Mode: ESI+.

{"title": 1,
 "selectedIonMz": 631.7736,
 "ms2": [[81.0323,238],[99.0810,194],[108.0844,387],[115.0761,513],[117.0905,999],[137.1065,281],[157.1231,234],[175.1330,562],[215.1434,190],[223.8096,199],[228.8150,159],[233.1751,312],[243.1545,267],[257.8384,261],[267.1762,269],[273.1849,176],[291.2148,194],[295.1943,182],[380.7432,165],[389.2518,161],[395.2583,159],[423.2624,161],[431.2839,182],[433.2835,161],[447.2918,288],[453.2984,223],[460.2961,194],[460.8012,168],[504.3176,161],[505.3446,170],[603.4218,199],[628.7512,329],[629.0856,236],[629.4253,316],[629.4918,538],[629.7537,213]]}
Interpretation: Small ions: 137.1065 C8H13N2+, 99.0810 C6H11O+. No formula scored well. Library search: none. Eluted at 8.8 min.

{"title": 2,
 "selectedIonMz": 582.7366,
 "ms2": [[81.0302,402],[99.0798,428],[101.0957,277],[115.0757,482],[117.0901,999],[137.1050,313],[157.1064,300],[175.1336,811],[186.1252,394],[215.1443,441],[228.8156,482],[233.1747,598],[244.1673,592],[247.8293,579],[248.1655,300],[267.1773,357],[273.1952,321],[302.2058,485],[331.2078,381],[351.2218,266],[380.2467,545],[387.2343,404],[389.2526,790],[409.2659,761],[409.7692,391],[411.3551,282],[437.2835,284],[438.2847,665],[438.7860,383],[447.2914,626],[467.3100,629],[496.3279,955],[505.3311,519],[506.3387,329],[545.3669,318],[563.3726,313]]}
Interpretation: Small ions: 115.0757 C6H11O2+, 101.0957 C6H13O+. No formula scored well. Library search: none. Eluted at 8.8 min.

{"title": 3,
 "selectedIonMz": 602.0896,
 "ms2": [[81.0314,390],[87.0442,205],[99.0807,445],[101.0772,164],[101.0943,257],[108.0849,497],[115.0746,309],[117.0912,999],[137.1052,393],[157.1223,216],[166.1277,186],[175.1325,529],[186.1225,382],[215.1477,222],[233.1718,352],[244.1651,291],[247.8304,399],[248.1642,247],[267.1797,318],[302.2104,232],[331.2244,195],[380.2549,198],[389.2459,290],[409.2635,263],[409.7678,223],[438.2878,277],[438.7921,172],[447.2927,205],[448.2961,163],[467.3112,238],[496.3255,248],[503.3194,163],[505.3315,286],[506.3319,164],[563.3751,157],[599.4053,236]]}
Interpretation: Small ions: 157.1223 C9H17O2+, 117.0912 C6H13O2+, 99.0807 C6H11O+, 87.0442 C4H7O2+. No formula scored well. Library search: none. Eluted at 8.9 min.

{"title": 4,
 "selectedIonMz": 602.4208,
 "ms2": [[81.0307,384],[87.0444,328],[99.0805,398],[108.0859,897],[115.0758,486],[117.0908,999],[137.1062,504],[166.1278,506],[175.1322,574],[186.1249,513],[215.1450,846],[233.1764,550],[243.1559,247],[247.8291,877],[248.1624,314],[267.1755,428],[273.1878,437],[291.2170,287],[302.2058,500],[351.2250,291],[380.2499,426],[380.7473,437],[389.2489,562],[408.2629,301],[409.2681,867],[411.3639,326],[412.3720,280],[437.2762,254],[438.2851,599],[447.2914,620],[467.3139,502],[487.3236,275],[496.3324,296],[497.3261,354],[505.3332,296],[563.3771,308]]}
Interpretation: Small ions: 117.0908 C6H13O2+, 115.0758 C6H11O2+, 99.0805 C6H11O+, 87.0444 C4H7O2+. No formula scored well. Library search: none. Eluted at 9.0 min.

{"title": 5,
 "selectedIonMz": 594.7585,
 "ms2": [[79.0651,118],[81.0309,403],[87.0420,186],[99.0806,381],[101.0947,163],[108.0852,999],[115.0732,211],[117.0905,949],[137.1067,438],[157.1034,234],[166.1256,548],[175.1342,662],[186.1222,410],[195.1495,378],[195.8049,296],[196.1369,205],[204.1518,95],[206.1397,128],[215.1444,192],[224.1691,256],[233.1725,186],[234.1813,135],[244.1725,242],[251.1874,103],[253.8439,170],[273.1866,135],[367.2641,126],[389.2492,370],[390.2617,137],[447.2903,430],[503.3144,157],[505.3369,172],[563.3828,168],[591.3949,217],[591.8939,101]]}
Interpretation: Small ions: 137.1067 C8H13N2+, 99.0806 C6H11O+. No formula scored well. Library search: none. Eluted at 9.0 min.

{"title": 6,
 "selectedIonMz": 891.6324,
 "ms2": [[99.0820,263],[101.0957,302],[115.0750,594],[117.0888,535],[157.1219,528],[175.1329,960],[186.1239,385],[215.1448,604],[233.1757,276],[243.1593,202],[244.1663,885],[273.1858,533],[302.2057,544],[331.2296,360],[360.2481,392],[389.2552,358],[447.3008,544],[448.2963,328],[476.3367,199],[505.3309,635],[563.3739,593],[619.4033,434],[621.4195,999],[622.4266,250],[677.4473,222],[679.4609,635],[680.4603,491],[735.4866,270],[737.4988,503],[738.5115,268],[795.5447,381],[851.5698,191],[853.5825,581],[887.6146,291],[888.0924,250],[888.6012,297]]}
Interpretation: Small ions: 157.1219 C9H17O2+, 115.0750 C6H11O2+. No formula scored well. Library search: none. Eluted at 8.9 min.

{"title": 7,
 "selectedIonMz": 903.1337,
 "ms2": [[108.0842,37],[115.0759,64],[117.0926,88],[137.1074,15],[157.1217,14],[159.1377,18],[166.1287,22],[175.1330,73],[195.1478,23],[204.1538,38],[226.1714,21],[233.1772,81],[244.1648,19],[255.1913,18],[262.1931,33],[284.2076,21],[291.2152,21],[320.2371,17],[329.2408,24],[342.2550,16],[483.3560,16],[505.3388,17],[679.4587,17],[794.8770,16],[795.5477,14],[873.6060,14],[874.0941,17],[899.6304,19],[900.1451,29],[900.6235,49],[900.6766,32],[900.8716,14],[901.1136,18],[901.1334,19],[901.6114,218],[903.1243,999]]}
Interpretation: Small ions: 159.1377 C9H19O2+, 137.1074 C8H13N2+, 115.0759 C6H11O2+. No formula scored well. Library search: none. Eluted at 8.9 min.

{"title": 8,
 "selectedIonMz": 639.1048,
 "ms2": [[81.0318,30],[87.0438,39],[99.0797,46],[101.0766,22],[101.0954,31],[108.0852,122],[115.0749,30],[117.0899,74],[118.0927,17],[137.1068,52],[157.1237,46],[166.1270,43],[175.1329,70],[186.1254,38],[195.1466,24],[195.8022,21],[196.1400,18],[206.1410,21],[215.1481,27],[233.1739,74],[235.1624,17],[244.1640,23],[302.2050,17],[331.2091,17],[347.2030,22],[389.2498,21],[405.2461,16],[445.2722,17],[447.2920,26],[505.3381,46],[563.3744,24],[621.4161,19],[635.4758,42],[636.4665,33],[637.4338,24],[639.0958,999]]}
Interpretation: Small ions: 137.1068 C8H13N2+, 87.0438 C4H7O2+. No formula scored well. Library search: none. Eluted at 8.8 min.

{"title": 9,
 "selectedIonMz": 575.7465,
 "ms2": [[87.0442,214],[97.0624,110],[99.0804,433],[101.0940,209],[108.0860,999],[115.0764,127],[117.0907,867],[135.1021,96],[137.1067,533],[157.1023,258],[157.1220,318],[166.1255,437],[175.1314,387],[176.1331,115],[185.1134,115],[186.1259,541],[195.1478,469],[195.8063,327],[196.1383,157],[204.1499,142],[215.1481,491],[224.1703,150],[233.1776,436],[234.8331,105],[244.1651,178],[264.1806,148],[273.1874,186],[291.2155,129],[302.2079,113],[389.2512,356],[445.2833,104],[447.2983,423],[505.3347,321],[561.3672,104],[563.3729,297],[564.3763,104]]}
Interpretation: Small ions: 157.1220 C9H17O2+, 137.1067 C8H13N2+, 135.1021 C6H15O3+, 117.0907 C6H13O2+, 99.0804 C6H11O+, 87.0442 C4H7O2+. No formula scored well. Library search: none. Eluted at 8.8 min.

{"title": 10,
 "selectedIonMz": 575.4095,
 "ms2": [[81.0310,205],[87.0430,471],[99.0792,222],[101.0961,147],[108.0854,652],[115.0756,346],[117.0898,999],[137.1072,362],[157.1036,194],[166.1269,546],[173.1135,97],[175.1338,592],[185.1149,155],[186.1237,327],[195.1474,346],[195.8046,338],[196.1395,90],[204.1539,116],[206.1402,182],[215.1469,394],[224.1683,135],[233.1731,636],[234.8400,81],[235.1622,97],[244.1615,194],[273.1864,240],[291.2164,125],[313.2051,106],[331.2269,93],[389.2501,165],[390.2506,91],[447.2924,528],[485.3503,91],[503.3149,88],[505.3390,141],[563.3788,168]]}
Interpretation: Small ions: 137.1072 C8H13N2+, 115.0756 C6H11O2+, 101.0961 C6H13O+. No formula scored well. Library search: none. Eluted at 8.9 min.

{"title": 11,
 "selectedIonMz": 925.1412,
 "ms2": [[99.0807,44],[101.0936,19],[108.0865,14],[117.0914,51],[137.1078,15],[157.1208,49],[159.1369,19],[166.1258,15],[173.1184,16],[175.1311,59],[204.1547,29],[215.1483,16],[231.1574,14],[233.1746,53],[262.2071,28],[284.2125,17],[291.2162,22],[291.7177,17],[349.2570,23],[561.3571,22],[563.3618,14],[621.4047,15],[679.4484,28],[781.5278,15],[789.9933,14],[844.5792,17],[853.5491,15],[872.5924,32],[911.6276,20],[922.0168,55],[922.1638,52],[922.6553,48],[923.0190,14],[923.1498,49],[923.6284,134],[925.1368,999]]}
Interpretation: Small ions: 137.1078 C8H13N2+, 117.0914 C6H13O2+, 99.0807 C6H11O+. No formula scored well. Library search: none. Eluted at 8.9 min.

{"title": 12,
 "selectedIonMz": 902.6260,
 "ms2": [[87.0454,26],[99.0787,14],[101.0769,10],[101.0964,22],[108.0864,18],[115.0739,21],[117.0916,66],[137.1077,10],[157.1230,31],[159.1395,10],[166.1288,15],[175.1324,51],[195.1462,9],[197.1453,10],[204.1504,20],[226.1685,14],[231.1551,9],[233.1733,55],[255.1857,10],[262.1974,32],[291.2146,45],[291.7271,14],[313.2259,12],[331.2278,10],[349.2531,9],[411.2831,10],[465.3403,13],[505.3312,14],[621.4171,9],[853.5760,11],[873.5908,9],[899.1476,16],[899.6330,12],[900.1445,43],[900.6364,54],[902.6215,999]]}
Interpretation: Small ions: 137.1077 C8H13N2+, 101.0964 C6H13O+. No formula scored well. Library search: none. Eluted at 8.9 min.

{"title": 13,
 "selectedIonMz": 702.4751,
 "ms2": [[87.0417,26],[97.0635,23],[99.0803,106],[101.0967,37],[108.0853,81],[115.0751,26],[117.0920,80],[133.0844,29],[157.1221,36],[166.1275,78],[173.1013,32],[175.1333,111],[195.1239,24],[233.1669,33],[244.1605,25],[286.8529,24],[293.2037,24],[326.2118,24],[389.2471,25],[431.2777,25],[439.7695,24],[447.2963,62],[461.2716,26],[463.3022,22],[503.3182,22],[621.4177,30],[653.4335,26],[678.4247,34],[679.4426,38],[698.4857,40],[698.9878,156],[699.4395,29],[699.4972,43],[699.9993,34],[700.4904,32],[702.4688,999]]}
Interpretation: Small ions: 157.1221 C9H17O2+, 115.0751 C6H11O2+, 99.0803 C6H11O+. No formula scored well. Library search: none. Eluted at 8.9 min.

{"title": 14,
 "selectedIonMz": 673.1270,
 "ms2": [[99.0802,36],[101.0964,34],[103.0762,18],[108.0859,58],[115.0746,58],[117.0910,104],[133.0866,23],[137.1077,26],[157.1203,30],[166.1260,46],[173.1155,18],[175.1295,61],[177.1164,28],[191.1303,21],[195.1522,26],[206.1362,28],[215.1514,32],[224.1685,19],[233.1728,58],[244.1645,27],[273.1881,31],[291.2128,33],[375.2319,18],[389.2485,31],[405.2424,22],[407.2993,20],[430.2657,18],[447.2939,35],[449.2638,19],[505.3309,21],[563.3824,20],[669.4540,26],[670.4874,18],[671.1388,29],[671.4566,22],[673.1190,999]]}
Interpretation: Small ions: 137.1077 C8H13N2+, 117.0910 C6H13O2+, 101.0964 C6H13O+, 99.0802 C6H11O+. No formula scored well. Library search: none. Eluted at 8.9 min.

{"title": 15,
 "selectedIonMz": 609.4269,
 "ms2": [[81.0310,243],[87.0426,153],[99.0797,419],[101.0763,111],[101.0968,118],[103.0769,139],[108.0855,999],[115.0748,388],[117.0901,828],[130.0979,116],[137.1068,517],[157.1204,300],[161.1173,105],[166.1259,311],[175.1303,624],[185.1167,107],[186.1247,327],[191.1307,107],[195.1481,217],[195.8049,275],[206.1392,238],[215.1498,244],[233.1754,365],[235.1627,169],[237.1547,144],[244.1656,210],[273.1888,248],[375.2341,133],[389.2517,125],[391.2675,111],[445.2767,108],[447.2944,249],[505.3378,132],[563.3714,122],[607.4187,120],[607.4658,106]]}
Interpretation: Small ions: 161.1173 C8H17O3+, 137.1068 C8H13N2+. No formula scored well. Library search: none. Eluted at 8.9 min.
